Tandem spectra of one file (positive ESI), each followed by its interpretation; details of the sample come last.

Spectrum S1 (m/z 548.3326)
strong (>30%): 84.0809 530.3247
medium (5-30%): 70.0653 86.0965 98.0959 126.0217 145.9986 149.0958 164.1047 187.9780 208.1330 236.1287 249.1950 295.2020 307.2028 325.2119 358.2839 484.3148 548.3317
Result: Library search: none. No confident formula. Fragments with one fitting formula: 149.0958 C10H13O+, 98.0959 C6H12N+, 86.0965 C5H12N+, 84.0809 C5H10N+, 70.0653 C4H8N+. RT 3.8 min.

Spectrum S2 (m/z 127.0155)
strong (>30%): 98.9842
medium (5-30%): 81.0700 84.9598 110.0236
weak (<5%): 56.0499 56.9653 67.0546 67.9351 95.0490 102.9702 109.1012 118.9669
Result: [M+H]+ of C2H7O4P; best candidate, uncertain: Ethyl dihydrogen phosphate, CCOP(=O)(O)O. RT 3.4 min.
Annotated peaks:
- 98.9842 H4O4P+ (loss of C2H4)
Structure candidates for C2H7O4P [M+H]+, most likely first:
- Ethyl dihydrogen phosphate, CCOP(=O)(O)O: 61%
- other: 39%

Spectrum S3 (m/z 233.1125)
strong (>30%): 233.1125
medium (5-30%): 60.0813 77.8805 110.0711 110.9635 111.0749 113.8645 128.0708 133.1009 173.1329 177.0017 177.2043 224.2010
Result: Ion formula probably C12H14N3O2+. The selected precursor is its M+1 isotope peak. RT 3.7 min.

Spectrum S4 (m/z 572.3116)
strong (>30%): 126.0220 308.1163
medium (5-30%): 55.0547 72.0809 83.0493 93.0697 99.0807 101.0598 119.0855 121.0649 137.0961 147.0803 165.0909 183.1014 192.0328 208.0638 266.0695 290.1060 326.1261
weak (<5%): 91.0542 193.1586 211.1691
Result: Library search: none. No confident formula. Fragments with one fitting formula: 137.0961 C9H13O+, 121.0649 C8H9O+, 119.0855 C9H11+, 101.0598 C5H9O2+, 99.0807 C6H11O+, 93.0697 C7H9+, 83.0493 C5H7O+, 72.0809 C4H10N+, 55.0547 C4H7+. RT 3.5 min.

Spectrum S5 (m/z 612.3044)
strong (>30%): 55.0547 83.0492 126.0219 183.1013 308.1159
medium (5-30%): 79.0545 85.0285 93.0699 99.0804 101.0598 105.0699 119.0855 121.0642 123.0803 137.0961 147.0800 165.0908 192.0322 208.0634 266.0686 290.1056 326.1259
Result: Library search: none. Tentative formulas, best first: C27H50NO12S+, score 0.73. Under C27H50NO12S+: fragment formulas: 326.1259 C12H24NO7S+, 308.1159 C12H22NO6S+, 290.1056 C12H20NO5S+, 266.0686 C9H16NO6S+, 208.0634 C7H14NO4S+, 192.0322 C6H10NO4S+, 183.1013 C10H15O3+, 165.0908 C10H13O2+, 147.0800 C10H11O+, 137.0961 C9H13O+, 123.0803 C8H11O+, 121.0642 C8H9O+, 119.0855 C9H11+, 105.0699 C8H9+, 101.0598 C5H9O2+, 99.0804 C6H11O+, 93.0699 C7H9+, 85.0285 C4H5O2+, 83.0492 C5H7O+, 79.0545 C6H7+, 55.0547 C4H7+. RT 3.9 min.

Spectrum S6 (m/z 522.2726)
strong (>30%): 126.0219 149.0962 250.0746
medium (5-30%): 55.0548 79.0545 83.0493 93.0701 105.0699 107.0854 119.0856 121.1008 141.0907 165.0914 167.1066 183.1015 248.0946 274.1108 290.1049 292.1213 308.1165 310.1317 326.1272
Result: Ion formula probably C24H44NO9S+. RT 4.3 min.
Annotated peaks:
- 326.1272 C12H24NO7S+
- 310.1317 C12H24NO6S+
- 308.1165 C12H22NO6S+
- 292.1213 C12H22NO5S+
- 290.1049 C12H20NO5S+
- 274.1108 C12H20NO4S+
- 250.0746 C9H16NO5S+
- 248.0946 C10H18NO4S+
- 183.1015 C10H15O3+
- 167.1066 C10H15O2+
- 165.0914 C10H13O2+
- 149.0962 C10H13O+
- 141.0907 C8H13O2+
- 126.0219 C2H8NO3S+
- 119.0856 C9H11+
- 107.0854 C8H11+
- 105.0699 C8H9+
- 93.0701 C7H9+
- 83.0493 C5H7O+
- 79.0545 C6H7+
- 55.0548 C4H7+

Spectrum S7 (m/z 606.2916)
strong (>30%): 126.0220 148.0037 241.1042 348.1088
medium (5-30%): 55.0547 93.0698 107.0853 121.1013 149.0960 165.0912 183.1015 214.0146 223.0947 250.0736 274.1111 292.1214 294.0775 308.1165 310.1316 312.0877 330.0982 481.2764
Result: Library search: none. No confident formula. Fragments with one fitting formula: 165.0912 C10H13O2+, 149.0960 C10H13O+, 107.0853 C8H11+, 93.0698 C7H9+, 55.0547 C4H7+. RT 4.2 min.

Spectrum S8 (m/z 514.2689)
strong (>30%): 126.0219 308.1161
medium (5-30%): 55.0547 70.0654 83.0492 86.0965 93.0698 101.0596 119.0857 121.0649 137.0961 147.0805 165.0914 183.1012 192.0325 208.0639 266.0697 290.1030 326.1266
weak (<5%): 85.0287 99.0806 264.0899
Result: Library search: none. No confident formula. Fragments with one fitting formula: 165.0914 C10H13O2+, 137.0961 C9H13O+, 121.0649 C8H9O+, 119.0857 C9H11+, 101.0596 C5H9O2+, 93.0698 C7H9+, 86.0965 C5H12N+, 83.0492 C5H7O+, 70.0654 C4H8N+, 55.0547 C4H7+. RT 3.6 min.

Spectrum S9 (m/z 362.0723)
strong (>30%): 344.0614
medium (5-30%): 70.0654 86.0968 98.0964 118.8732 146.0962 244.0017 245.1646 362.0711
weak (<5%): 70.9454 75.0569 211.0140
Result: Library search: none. Tentative formulas, best first: C14H20NO6S2+, score 0.79. The first would be C14H19NO6S2 as [M+H]+. Under C14H20NO6S2+: fragments: 344.0614 C14H18NO5S2+, 146.0962 C10H12N+, 98.0964 C6H12N+, 86.0968 C5H12N+, 70.0654 C4H8N+. Losses from the precursor: H2O to 344.0614. RT 3.1 min.

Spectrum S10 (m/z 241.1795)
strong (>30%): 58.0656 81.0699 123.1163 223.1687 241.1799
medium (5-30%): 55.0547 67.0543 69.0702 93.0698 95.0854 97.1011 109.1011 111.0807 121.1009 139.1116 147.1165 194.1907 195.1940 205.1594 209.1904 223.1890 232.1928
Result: Ion formula C14H25O3+; adduct and structure open. RT 4.2 min.
Annotated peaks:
- 241.1799 C14H25O3+ (precursor)
- 223.1687 C14H23O2+ (loss of H2O)
- 205.1594 C14H21O+ (loss of 2 H2O)
- 147.1165 C11H15+ (loss of C3H10O3)
- 139.1116 C9H15O+
- 111.0807 C7H11O+
- 109.1011 C8H13+
- 97.1011 C7H13+
- 95.0854 C7H11+
- 93.0698 C7H9+
- 81.0699 C6H9+
- 69.0702 C5H9+
- 67.0543 C5H7+
- 55.0547 C4H7+

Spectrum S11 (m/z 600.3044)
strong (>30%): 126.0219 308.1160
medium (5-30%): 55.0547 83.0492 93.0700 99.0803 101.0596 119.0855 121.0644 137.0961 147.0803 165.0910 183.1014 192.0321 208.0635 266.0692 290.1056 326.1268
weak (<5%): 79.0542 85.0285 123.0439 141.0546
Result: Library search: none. Tentative formulas, best first: C26H50NO12S+, score 0.79. Under C26H50NO12S+: fragment formulas: 326.1268 C12H24NO7S+, 308.1160 C12H22NO6S+, 290.1056 C12H20NO5S+, 266.0692 C9H16NO6S+, 208.0635 C7H14NO4S+, 192.0321 C6H10NO4S+, 183.1014 C10H15O3+, 165.0910 C10H13O2+, 147.0803 C10H11O+, 137.0961 C9H13O+, 126.0219 C2H8NO3S+, 123.0439 C7H7O2+, 121.0644 C8H9O+, 119.0855 C9H11+, 101.0596 C5H9O2+, 99.0803 C6H11O+, 93.0700 C7H9+, 83.0492 C5H7O+, 79.0542 C6H7+, 55.0547 C4H7+. RT 4.1 min.

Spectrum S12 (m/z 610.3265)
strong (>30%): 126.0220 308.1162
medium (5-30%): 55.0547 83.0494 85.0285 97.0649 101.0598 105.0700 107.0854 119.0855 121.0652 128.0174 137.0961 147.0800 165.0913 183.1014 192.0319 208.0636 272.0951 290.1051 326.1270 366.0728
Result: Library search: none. Tentative formulas, best first: C28H52NO11S+, score 0.08. Fragments with one fitting formula: 165.0913 C10H13O2+, 137.0961 C9H13O+, 121.0652 C8H9O+, 119.0855 C9H11+, 107.0854 C8H11+, 105.0700 C8H9+, 101.0598 C5H9O2+, 97.0649 C6H9O+, 85.0285 C4H5O2+, 83.0494 C5H7O+, 55.0547 C4H7+. RT 4.3 min.

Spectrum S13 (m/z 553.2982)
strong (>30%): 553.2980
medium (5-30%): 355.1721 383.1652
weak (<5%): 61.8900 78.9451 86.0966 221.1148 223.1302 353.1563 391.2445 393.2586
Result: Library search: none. No confident formula. Losses from the precursor: C6H10O5 to 391.2445. Fragments with one fitting formula: 86.0966 C5H12N+. RT 3.6 min.

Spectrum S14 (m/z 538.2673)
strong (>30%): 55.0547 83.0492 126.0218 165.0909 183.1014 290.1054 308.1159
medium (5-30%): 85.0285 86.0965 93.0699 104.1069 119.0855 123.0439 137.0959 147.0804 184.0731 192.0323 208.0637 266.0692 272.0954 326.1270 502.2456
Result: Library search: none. Tentative formulas, best first: C24H44NO10S+, score 0.39. Fragments with one fitting formula: 137.0959 C9H13O+, 123.0439 C7H7O2+, 119.0855 C9H11+, 104.1069 C5H14NO+, 93.0699 C7H9+, 86.0965 C5H12N+, 85.0285 C4H5O2+, 83.0492 C5H7O+, 55.0547 C4H7+. RT 4.1 min.

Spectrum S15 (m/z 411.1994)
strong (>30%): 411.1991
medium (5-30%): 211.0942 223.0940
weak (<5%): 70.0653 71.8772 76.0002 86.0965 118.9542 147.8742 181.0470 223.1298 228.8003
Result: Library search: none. No confident formula. Fragments with one fitting formula: 86.0965 C5H12N+, 70.0653 C4H8N+. RT 3.2 min.

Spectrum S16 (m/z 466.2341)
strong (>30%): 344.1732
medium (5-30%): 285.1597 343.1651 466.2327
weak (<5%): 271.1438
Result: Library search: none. Tentative formulas, best first: C26H32N3O5+, score 0.25. RT 3.7 min.

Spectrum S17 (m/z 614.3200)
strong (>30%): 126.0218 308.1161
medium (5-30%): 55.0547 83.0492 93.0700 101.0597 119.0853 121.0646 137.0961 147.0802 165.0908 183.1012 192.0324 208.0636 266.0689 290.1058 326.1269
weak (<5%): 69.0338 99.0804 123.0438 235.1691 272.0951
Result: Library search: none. No confident formula. Fragments with one fitting formula: 137.0961 C9H13O+, 121.0646 C8H9O+, 119.0853 C9H11+, 101.0597 C5H9O2+, 93.0700 C7H9+, 83.0492 C5H7O+, 55.0547 C4H7+. RT 3.8 min.

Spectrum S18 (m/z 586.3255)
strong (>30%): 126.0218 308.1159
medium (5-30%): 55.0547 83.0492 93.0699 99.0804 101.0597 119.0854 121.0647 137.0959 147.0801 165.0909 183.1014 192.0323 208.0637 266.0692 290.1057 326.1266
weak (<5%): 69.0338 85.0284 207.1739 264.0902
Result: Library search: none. Tentative formulas, best first: C26H52NO11S+, score 0.09. Fragments with one fitting formula: 137.0959 C9H13O+, 121.0647 C8H9O+, 119.0854 C9H11+, 101.0597 C5H9O2+, 99.0804 C6H11O+, 93.0699 C7H9+, 83.0492 C5H7O+, 55.0547 C4H7+. RT 3.8 min.

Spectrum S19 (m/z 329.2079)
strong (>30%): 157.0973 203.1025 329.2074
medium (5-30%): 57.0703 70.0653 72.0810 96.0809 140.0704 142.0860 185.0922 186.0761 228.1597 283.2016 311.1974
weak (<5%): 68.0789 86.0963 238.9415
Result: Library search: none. Tentative formulas, best first: C16H29N2O5+, score 0.79. The first would be C16H28N2O5 as [M+H]+. Under C16H29N2O5+: main product ions: 311.1974 C16H27N2O4+, 283.2016 C15H27N2O3+, 228.1597 C12H22NO3+, 203.1025 C8H15N2O4+, 186.0761 C8H12NO4+, 185.0922 C8H13N2O3+, 157.0973 C7H13N2O2+, 142.0860 C7H12NO2+, 140.0704 C7H10NO2+, 96.0809 C6H10N+, 86.0963 C5H12N+, 72.0810 C4H10N+, 70.0653 C4H8N+, 57.0703 C4H9+. Losses from the precursor: H2O to 311.1974, CH2O2 to 283.2016. RT 3.4 min.

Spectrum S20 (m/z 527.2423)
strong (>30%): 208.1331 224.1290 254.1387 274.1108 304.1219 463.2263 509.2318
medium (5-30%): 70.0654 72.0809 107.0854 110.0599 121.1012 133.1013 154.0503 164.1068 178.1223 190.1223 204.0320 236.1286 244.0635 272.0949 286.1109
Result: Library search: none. Tentative formulas, best first: C25H39N2O8S+, score 0.83. The first would be C25H38N2O8S as [M+H]+. Under C25H39N2O8S+: fragments: 509.2318 C25H37N2O7S+, 463.2263 C24H35N2O5S+, 304.1219 C13H22NO5S+, 286.1109 C13H20NO4S+, 274.1108 C12H20NO4S+, 272.0949 C12H18NO4S+, 254.1387 C13H20NO4+, 244.0635 C10H14NO4S+, 236.1286 C13H18NO3+, 224.1290 C12H18NO3+, 208.1331 C12H18NO2+, 204.0320 C7H10NO4S+, 190.1223 C12H16NO+, 178.1223 C11H16NO+, 164.1068 C10H14NO+, 154.0503 C7H8NO3+, 110.0599 C6H8NO+, 107.0854 C8H11+, 72.0809 C4H10N+, 70.0654 C4H8N+. Losses from the precursor: H2O to 509.2318, CH2O2 + H2O to 463.2263. RT 3.7 min.

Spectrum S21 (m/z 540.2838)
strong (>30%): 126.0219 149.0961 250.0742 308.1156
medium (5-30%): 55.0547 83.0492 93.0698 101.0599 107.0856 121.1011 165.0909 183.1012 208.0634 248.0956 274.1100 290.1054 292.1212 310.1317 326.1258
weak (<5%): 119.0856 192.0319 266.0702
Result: Ion formula probably C24H46NO10S+. RT 4.3 min.
Annotated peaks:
- 326.1258 C12H24NO7S+
- 310.1317 C12H24NO6S+
- 308.1156 C12H22NO6S+
- 292.1212 C12H22NO5S+
- 290.1054 C12H20NO5S+
- 274.1100 C12H20NO4S+
- 266.0702 C9H16NO6S+
- 250.0742 C9H16NO5S+
- 248.0956 C10H18NO4S+
- 208.0634 C7H14NO4S+
- 192.0319 C6H10NO4S+
- 183.1012 C10H15O3+
- 165.0909 C10H13O2+
- 149.0961 C10H13O+
- 126.0219 C2H8NO3S+
- 119.0856 C9H11+
- 107.0856 C8H11+
- 101.0599 C5H9O2+
- 93.0698 C7H9+
- 83.0492 C5H7O+
- 55.0547 C4H7+
Structure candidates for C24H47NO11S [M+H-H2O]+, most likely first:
- CC(CCCCCCC(O)CCCCCCC(=O)NCCS(=O)(=O)O)OC1OC(CO)C(O)C(O)C1O: 21%
- other: 79%

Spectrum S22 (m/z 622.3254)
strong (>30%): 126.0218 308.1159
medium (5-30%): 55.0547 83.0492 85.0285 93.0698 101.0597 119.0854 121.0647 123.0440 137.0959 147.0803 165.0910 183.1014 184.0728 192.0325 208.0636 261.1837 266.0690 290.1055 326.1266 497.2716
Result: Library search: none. No confident formula. Fragments with one fitting formula: 137.0959 C9H13O+, 123.0440 C7H7O2+, 121.0647 C8H9O+, 119.0854 C9H11+, 101.0597 C5H9O2+, 93.0698 C7H9+, 85.0285 C4H5O2+, 83.0492 C5H7O+, 55.0547 C4H7+. RT 4.1 min.

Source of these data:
Source given for the study: environmental samples
MS platform: Q Exactive
Preparation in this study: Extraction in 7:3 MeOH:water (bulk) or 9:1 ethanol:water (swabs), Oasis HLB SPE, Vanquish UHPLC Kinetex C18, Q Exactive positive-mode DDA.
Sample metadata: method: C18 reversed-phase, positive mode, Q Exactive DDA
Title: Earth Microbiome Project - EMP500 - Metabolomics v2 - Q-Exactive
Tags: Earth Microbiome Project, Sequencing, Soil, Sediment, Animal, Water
